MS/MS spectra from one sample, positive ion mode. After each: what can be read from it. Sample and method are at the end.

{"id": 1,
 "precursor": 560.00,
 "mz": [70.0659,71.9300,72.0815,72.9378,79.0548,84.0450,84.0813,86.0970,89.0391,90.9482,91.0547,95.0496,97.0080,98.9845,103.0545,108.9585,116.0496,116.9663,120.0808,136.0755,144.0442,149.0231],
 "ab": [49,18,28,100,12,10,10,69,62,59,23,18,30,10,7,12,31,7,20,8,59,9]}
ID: Likely inorganic or metal-containing ion. This scan alone may not settle the call. Confidence 0.78. Retention time: 10.0 min.

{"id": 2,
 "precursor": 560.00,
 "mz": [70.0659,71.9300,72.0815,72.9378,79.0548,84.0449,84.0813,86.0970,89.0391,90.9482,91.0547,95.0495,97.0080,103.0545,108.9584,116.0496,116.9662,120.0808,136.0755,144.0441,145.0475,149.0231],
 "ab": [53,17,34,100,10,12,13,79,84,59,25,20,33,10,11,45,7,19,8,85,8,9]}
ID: Likely inorganic or metal-containing ion. This scan alone may not settle the call. Confidence 0.78. Retention time: 10.0 min.

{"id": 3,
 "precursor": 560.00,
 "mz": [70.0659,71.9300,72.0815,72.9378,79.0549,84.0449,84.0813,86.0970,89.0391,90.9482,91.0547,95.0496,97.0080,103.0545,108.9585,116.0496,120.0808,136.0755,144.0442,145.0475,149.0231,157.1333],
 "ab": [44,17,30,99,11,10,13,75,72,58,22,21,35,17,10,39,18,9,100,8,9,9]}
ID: Likely inorganic or metal-containing ion. This scan alone may not settle the call. Confidence 0.78. Retention time: 10.0 min.

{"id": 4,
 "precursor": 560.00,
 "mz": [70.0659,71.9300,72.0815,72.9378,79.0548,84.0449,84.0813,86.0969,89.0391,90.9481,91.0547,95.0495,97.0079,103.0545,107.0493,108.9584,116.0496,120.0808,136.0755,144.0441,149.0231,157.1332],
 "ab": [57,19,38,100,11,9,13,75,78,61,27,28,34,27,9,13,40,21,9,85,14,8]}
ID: Likely inorganic or metal-containing ion. This scan alone may not settle the call. Confidence 0.78. Retention time: 10.1 min.

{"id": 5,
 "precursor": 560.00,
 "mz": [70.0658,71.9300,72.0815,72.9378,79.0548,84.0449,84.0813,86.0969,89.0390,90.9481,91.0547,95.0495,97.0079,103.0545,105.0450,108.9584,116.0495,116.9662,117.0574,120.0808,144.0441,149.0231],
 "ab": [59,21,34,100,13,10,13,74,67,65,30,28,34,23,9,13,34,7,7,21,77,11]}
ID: Likely inorganic or metal-containing ion. This scan alone may not settle the call. Confidence 0.78. Retention time: 10.1 min.

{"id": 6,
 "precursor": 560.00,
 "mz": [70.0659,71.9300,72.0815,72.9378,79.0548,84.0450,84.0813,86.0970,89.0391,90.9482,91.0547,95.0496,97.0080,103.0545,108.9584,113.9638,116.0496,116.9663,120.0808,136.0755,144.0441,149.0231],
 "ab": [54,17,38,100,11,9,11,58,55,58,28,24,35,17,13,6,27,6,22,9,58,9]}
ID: Likely inorganic or metal-containing ion. This scan alone may not settle the call. Confidence 0.78. Retention time: 10.1 min.

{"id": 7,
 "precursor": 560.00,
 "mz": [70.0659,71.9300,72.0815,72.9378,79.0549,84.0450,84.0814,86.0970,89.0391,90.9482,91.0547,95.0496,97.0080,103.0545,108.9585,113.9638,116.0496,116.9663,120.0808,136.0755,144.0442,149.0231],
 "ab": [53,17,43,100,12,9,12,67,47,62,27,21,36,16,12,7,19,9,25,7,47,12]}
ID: Likely inorganic or metal-containing ion. This scan alone may not settle the call. Confidence 0.78. Retention time: 10.1 min.

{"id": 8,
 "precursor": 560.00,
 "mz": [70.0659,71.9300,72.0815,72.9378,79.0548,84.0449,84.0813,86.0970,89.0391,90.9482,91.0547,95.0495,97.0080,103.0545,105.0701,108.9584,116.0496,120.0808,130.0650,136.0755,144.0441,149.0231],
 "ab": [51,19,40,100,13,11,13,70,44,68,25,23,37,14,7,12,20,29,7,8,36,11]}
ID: Likely inorganic or metal-containing ion. This scan alone may not settle the call. Confidence 0.78. Retention time: 10.1 min.

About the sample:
Instrument: Q Exactive
Study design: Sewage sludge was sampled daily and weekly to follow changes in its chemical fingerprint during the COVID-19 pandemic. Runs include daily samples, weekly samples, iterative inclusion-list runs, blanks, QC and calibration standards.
Run details: material: sewage sludge
Study: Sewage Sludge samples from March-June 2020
